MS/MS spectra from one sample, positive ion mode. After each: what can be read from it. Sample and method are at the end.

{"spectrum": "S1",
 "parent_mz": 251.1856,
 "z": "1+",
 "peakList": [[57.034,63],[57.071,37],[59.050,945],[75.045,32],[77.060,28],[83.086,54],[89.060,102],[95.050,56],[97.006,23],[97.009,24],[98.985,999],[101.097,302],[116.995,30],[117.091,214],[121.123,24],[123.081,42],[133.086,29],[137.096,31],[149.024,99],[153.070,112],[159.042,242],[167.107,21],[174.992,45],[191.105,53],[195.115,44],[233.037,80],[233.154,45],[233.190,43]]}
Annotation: Ion C12H27O5+, likely [M+H]+ of C12H26O5; structure open. Likely class: Organooxygen compounds. Confidence 0.98. The spectrum may be mixed. Observed at 14.1 min. CE 27.5.
Ranked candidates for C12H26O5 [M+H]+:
- Tetrapropylene glycol, CC(O)COC(C)COC(C)COC(C)CO: 0.31
- 1-[2-[2-(2-hydroxypropoxy)propoxy]propoxy]propan-2-ol, CC(O)COCC(C)OCC(C)OCC(C)O: 0.06
- 3-[3-[3-(3-hydroxypropoxy)propoxy]propoxy]propan-1-ol, OCCCOCCCOCCCOCCCO: 0.05
- CC(O)COC(C)COCC(C)OCC(C)O: 0.03
- other: 0.55
Fragment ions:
- m/z 57.034 C3H5O+
- m/z 59.050 C3H7O+
- m/z 83.086 C6H11+
- m/z 89.060 C4H9O2+
- m/z 95.050 C6H7O+
- m/z 101.097 C6H13O+
- m/z 117.091 C6H13O2+
- m/z 123.081 C8H11O+

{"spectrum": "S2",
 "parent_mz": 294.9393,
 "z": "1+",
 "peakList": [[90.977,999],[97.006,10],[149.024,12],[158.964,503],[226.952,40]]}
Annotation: Likely inorganic or metal-containing ion. Confidence 0.80. Observed at 14.0 min. CE 27.5.

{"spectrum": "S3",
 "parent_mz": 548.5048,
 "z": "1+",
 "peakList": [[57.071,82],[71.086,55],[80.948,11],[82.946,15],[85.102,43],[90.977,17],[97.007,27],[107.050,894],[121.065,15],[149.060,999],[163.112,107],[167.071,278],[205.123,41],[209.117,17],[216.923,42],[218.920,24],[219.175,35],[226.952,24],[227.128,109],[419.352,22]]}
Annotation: Likely Irganox 1076, CCCCCCCCCCCCCCCCCCOC(=O)CCc1cc(C(C)(C)C)c(O)c(C(C)(C)C)c1 or a close isomer (C35H62O3, [M+NH4]+). Likely class: Fatty Acyls. Confidence 0.83. Observed at 14.0 min. CE 27.5.
Ranked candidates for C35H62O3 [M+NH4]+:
- Irganox 1076, CCCCCCCCCCCCCCCCCCOC(=O)CCc1cc(C(C)(C)C)c(O)c(C(C)(C)C)c1: 0.83
- other: 0.17
Fragment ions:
- m/z 57.071 C4H9+
- m/z 71.086 C5H11+
- m/z 85.102 C6H13+
- m/z 107.050 C7H7O+
- m/z 149.060 C9H9O2+
- m/z 163.112 C11H15O+
- m/z 167.071 C9H11O3+
- m/z 205.123 C13H17O2+

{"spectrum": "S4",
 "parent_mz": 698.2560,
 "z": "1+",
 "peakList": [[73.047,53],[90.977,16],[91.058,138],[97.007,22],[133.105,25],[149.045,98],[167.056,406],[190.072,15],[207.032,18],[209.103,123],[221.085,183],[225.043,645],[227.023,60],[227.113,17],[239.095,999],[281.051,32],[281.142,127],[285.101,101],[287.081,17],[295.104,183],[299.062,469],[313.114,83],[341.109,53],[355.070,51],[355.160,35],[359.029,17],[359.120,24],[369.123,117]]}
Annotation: Likely siloxane background ion. Confidence 0.95. Observed at 14.1 min. CE 27.5.

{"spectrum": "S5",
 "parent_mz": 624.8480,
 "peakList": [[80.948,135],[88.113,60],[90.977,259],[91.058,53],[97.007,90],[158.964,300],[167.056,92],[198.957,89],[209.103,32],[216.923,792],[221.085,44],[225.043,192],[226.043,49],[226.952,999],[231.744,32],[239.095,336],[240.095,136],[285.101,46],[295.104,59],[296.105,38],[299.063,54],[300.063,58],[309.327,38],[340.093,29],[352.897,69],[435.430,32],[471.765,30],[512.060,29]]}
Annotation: Likely inorganic or metal-containing ion. Confidence 0.80. Observed at 14.0 min. CE 27.5.

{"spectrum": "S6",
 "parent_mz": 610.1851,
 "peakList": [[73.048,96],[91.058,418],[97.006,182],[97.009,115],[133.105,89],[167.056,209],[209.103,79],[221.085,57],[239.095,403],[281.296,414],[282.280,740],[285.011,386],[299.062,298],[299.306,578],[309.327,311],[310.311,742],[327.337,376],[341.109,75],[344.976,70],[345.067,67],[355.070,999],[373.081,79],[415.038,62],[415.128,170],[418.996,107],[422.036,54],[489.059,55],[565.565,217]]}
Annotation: Likely siloxane background ion. A better scan would help confirm this. Confidence 0.93. The spectrum may be mixed. Observed at 14.0 min. CE 27.5.

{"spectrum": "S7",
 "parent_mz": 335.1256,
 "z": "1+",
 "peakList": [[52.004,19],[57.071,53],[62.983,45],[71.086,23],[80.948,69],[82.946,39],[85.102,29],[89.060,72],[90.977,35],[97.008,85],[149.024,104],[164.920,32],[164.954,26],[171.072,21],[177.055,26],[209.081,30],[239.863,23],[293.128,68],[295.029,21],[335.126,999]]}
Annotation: Ion formula C19H20NaO4+; adduct and structure open. This ion alone may not settle the call. Observed at 14.0 min. CE 27.5.

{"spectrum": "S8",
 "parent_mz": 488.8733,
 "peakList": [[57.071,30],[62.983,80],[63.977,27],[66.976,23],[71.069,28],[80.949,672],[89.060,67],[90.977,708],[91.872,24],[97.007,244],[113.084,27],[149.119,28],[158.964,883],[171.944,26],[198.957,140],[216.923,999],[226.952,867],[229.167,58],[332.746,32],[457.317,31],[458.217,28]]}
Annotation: Likely inorganic or metal-containing ion. Confidence 0.80. Observed at 14.1 min. CE 27.5.

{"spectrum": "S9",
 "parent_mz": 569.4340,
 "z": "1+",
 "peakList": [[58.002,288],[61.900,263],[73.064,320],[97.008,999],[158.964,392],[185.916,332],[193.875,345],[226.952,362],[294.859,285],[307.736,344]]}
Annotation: Ion formula C35H62KO3+; adduct and structure open. This ion alone may not settle the call. Much of the strong signal is not assigned to this ion. Observed at 14.0 min. CE 27.5.

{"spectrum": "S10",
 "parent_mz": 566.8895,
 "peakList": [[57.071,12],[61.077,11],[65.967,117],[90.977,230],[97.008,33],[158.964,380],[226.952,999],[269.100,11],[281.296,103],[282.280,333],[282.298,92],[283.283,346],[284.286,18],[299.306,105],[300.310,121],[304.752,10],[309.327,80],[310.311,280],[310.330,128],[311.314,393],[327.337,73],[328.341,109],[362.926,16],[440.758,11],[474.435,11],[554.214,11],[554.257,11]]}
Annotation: Reads as salt cluster ion (C8O8F12Na5+). Confidence 0.82. The spectrum may be mixed. Observed at 14.0 min. CE 27.5.

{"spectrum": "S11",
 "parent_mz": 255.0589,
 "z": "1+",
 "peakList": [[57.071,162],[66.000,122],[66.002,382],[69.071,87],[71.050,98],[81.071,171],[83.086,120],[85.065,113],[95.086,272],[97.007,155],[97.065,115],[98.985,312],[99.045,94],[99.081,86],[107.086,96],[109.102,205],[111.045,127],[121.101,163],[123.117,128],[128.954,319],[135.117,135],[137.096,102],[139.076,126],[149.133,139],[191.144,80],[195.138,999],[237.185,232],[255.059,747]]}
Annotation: Low-mass fragments fit 99.045 C5H7O2+. The spectrum may be mixed. Observed at 14.0 min. CE 27.5.

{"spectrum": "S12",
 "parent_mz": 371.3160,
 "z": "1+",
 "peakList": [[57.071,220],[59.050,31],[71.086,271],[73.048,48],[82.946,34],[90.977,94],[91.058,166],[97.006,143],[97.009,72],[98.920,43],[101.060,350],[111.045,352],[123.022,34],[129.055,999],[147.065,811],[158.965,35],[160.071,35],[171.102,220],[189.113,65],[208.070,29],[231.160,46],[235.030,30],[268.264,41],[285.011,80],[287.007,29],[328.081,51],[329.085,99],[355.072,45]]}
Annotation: Likely Di(2-ethylhexyl) adipate, CCCCC(CC)COC(=O)CCCCC(=O)OCC(CC)CCCC (C22H42O4, [M+H]+). Likely class: Fatty Acyls. Confidence 0.86. Observed at 14.0 min. CE 27.5.
Ranked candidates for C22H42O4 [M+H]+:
- Di(2-ethylhexyl) adipate, CCCCC(CC)COC(=O)CCCCC(=O)OCC(CC)CCCC: 0.86
- other: 0.14
Fragment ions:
- m/z 57.071 C4H9+
- m/z 71.086 C5H11+
- m/z 101.060 C5H9O2+
- m/z 111.045 C6H7O2+
- m/z 129.055 C6H9O3+
- m/z 147.065 C6H11O4+
- m/z 171.102 C9H15O3+
- m/z 189.113 C9H17O4+
- m/z 231.160 C12H23O4+

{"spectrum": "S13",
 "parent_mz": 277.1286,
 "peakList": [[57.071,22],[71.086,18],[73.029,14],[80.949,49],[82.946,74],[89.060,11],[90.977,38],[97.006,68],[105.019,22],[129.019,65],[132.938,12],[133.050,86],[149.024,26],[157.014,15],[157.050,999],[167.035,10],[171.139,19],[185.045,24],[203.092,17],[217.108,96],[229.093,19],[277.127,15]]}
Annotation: Likely Triethyl citrate, CCOC(=O)CC(O)(CC(=O)OCC)C(=O)OCC (C12H20O7, [M+H]+). Likely class: Carboxylic acids and derivatives. Confidence 0.88. Observed at 14.0 min. CE 27.5.
Ranked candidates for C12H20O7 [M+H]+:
- Triethyl citrate, CCOC(=O)CC(O)(CC(=O)OCC)C(=O)OCC: 0.88
- other: 0.12
Fragment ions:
- m/z 129.019 C5H5O4+
- m/z 133.050 C5H9O4+
- m/z 157.050 C7H9O4+
- m/z 217.108 C10H17O5+
- m/z 277.127 precursor

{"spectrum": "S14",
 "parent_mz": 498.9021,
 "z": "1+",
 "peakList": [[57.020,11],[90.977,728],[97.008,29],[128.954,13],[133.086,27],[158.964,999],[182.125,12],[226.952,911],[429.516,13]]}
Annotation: Reads as salt cluster ion (C7H3O10F6Na6+). Confidence 0.96. Observed at 14.0 min. CE 27.5.

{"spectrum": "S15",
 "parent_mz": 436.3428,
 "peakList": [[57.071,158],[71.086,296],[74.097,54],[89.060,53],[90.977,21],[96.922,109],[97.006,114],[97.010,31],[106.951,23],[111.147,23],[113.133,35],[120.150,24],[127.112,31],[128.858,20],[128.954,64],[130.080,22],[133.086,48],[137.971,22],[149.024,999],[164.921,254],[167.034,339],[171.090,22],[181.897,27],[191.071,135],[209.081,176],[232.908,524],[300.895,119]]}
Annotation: [M+NH4]+ of C26H42O4; a weak lead is Diisononyl phthalate, CC(C)CCCCCCOC(=O)c1ccccc1C(=O)OCCCCCCC(C)C or something close to it. Likely class: Benzene and substituted derivatives. Confidence 0.67. Observed at 14.0 min. CE 27.5.
Ranked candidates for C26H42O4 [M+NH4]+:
- Diisononyl phthalate, CC(C)CCCCCCOC(=O)c1ccccc1C(=O)OCCCCCCC(C)C: 0.27
- 3-O-pentadecyl 1-O-propyl benzene-1,3-dicarboxylate, CCCCCCCCCCCCCCCOC(=O)c1cccc(C(=O)OCCC)c1: 0.03
- Dinonyl phthalate, CCCCCCCCCOC(=O)c1ccccc1C(=O)OCCCCCCCCC: 0.03
- Octyl decyl phthalate, CCCCCCCCCCOC(=O)c1ccccc1C(=O)OCCCCCCCC: 0.03
- other: 0.64
Fragment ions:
- m/z 57.071 C4H9+
- m/z 71.086 C5H11+
- m/z 149.024 C8H5O3+
- m/z 167.034 C8H7O4+
- m/z 191.071 C11H11O3+
- m/z 209.081 C11H13O4+

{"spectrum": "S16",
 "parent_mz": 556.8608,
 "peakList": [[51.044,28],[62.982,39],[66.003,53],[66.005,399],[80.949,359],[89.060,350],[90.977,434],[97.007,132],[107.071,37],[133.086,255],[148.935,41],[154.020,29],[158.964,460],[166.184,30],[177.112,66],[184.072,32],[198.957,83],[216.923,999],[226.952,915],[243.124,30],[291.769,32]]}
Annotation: Likely inorganic or metal-containing ion. Confidence 0.80. Observed at 14.0 min. CE 27.5.

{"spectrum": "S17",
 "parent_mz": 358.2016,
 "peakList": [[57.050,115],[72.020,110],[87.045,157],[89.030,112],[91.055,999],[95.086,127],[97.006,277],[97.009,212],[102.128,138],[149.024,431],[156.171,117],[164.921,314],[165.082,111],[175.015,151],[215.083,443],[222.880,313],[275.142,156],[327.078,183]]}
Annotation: Ion formula probably C21H28NO4+. The call may need more than this one scan. Much of the strong signal is not assigned to this ion. Observed at 14.1 min. CE 27.5.

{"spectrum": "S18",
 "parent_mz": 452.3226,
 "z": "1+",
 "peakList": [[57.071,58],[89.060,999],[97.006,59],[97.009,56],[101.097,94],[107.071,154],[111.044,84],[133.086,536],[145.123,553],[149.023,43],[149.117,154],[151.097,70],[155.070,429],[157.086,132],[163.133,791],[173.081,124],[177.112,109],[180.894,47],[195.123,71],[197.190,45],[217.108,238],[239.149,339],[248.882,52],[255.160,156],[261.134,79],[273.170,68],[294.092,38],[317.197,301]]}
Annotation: Likely Bis[2-(2-butoxyethoxy)ethyl] hexandioate, CCCCOCCOCCOC(=O)CCCCC(=O)OCCOCCOCCCC (C22H42O8, [M+NH4]+). Confidence 0.72. Observed at 14.0 min. CE 27.5.
Ranked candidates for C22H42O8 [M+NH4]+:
- Bis[2-(2-butoxyethoxy)ethyl] hexandioate, CCCCOCCOCCOC(=O)CCCCC(=O)OCCOCCOCCCC: 0.72
- other: 0.28
Fragment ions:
- m/z 57.071 C4H9+
- m/z 89.060 C4H9O2+
- m/z 101.097 C6H13O+
- m/z 107.071 C4H11O3+
- m/z 111.044 C6H7O2+
- m/z 133.086 C6H13O3+
- m/z 145.123 C8H17O2+
- m/z 149.023 C8H5O3+
- m/z 149.117 C7H17O3+
- m/z 151.097 C6H15O4+
- m/z 155.070 C8H11O3+
- m/z 157.086 C8H13O3+
- m/z 163.133 C8H19O3+
- m/z 173.081 C8H13O4+
- m/z 177.112 C8H17O4+
- m/z 195.123 C8H19O5+
- m/z 197.190 C13H25O+
- m/z 217.108 C10H17O5+
- m/z 239.149 C10H23O6+

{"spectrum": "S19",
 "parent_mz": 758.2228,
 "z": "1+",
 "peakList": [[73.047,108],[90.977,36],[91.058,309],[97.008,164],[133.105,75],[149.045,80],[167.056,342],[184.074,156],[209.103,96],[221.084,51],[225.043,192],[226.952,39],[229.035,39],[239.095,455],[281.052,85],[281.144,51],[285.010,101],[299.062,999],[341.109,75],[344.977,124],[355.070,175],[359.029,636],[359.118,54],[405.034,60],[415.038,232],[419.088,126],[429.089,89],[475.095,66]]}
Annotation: Likely siloxane background ion. Confidence 0.95. Observed at 14.1 min. CE 27.5.

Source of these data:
Organism: Homo sapiens
Instrument: Thermo Q Exactive Orbitrap
Run details: extract: ACN phase; material: Adipocyte spheroids; treatment: adipogenic differentiation cocktail; strain: TERT-hWA; time: day 0; method: ACN phase; reversed phase C18; positive mode
Title: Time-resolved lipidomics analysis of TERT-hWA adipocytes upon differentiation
